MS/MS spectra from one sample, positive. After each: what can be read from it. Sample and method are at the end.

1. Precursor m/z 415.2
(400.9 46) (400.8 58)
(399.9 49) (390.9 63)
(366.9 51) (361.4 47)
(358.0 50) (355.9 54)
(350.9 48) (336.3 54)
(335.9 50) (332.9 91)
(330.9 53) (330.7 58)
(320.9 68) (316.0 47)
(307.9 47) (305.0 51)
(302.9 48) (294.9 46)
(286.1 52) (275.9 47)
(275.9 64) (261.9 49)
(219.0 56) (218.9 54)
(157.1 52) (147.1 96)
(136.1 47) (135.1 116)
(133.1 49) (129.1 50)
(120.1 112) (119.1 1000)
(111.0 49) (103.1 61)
Ion formula probably C24H31O6+. Confidence 0.57. It comes off at 5.6 min.

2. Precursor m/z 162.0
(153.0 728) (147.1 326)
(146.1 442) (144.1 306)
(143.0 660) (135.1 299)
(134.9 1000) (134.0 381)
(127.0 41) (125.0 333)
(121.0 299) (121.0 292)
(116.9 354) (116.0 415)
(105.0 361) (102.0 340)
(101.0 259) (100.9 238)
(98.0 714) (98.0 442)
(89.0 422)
Likely inorganic or metal-containing ion. Confidence 0.65. It comes off at 5.7 min.

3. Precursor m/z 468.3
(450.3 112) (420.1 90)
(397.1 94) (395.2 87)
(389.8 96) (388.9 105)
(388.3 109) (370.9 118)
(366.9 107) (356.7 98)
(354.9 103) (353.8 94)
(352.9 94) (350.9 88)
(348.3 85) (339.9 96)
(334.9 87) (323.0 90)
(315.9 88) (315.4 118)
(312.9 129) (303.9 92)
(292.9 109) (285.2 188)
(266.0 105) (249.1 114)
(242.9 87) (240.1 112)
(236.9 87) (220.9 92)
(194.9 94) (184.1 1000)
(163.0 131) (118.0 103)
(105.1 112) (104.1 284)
Ion formula probably C22H47NO7P+. It comes off at 5.7 min.

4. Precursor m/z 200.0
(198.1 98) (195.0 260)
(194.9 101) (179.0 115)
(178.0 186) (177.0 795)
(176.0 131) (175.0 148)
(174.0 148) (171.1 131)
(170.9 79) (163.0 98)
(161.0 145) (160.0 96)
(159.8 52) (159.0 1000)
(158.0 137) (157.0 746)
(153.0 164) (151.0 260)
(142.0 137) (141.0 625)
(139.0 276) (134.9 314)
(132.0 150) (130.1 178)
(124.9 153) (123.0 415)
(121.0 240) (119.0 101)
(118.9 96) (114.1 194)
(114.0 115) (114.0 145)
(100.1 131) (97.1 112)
Likely inorganic or metal-containing ion. Confidence 0.80. It comes off at 5.8 min.

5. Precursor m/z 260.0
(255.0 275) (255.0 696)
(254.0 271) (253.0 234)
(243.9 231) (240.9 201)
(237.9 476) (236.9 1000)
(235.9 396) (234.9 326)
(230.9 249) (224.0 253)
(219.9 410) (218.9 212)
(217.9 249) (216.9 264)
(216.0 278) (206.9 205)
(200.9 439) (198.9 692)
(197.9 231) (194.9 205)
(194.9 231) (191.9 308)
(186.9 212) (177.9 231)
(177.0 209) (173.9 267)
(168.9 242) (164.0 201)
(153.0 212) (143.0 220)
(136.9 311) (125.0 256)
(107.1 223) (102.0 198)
Likely inorganic or metal-containing ion. Confidence 0.65. It comes off at 5.9 min.

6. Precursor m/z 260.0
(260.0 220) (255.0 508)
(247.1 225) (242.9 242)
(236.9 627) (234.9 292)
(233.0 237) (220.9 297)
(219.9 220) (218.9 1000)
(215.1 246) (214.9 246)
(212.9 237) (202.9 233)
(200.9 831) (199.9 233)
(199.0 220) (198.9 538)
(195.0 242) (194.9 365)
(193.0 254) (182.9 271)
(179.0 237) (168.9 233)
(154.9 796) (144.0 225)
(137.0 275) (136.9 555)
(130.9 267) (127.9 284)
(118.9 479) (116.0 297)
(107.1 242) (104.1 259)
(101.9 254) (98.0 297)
Likely inorganic or metal-containing ion. Confidence 0.65. It comes off at 6.0 min.

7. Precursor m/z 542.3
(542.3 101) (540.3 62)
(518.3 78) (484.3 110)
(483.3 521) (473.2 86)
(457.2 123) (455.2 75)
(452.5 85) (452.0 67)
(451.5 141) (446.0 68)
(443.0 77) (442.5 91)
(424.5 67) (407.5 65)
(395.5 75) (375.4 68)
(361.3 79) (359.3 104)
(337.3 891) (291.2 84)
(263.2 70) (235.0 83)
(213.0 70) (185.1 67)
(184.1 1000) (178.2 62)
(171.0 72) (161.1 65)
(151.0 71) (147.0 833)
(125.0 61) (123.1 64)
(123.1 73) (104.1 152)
A weak lead: LPC 20:5, C28H48NO7P, [M+H]+. Confidence 0.57. It comes off at 6.0 min.

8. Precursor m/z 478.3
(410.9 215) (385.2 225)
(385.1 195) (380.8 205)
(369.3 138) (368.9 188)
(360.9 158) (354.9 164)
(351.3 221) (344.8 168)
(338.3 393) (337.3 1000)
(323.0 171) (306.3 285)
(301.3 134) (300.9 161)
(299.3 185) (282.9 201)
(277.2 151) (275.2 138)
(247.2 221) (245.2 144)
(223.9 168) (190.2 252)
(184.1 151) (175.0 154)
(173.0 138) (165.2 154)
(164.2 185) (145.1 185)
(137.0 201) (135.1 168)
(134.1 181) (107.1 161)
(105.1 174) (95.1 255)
Ion formula probably C23H45NO7P+. It comes off at 6.0 min.

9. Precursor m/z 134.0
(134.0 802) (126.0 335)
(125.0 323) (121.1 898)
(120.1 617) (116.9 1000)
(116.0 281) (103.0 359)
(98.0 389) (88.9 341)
Likely inorganic or metal-containing ion. This scan alone may not settle the call. Confidence 0.52. It comes off at 6.1 min.

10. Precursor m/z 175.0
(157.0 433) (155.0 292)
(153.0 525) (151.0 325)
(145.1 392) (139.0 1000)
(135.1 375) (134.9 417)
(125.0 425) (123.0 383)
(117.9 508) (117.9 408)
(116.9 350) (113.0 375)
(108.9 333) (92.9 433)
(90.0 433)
Likely inorganic or metal-containing ion. Confidence 0.65. It comes off at 6.1 min.

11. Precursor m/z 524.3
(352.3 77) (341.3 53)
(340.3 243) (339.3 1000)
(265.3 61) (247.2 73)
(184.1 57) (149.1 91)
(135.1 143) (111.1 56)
Ion formula C24H47NO9P+; adduct and structure open. It comes off at 6.2 min.

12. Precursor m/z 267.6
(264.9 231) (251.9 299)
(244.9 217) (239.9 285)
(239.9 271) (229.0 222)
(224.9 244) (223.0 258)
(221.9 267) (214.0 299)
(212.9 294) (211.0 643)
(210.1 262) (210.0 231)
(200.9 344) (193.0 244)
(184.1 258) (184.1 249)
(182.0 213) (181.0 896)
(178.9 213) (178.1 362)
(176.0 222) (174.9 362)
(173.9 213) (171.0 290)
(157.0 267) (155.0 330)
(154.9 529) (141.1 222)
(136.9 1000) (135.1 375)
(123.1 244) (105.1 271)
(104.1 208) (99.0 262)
Likely inorganic or metal-containing ion. Confidence 0.65. It comes off at 6.2 min.

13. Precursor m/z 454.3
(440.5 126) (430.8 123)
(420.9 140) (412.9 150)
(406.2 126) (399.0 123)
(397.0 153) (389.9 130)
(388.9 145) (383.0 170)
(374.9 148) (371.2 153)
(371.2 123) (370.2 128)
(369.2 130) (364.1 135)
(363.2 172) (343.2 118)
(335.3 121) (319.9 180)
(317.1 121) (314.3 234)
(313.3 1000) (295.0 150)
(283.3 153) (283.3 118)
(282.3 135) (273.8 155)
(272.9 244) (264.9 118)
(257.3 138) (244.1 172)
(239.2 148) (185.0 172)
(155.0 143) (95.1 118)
Ion formula C21H45NO7P+; adduct and structure open. This scan alone may not settle the call. It comes off at 6.2 min.

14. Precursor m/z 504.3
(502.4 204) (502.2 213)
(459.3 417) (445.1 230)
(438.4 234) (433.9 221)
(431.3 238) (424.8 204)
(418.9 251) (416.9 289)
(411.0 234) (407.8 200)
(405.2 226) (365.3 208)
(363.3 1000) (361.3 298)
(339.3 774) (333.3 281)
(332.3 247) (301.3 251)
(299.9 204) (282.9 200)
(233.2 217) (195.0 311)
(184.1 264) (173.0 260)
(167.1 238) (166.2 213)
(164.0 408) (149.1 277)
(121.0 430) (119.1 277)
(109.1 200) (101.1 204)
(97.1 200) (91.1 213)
Ion formula probably C25H47NO7P+. This spectrum alone may not be enough to confirm it. It comes off at 6.2 min.

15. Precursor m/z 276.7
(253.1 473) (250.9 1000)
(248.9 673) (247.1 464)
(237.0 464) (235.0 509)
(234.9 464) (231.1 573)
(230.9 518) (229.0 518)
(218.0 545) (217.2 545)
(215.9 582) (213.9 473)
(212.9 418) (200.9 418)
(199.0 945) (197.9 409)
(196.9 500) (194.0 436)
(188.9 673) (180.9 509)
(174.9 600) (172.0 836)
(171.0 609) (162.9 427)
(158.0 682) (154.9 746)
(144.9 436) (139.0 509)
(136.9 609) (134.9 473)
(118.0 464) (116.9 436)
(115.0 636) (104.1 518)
Likely inorganic or metal-containing ion. Confidence 0.65. It comes off at 6.2 min.

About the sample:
Source: Homo sapiens
Acquired on: maXis
Study design: Longitudinal sputum samples from a single cystic fibrosis patient over about four years, covering four pulmonary exacerbation events. The study asks whether lipids and other metabolites track exacerbation, treatment and stable states in this individual.
Method: maXis qTOF, positive mode
Material: sputum
Extract: ethyl acetate then methanol
Clinical group: cystic fibrosis
Project: 4y longitudinal
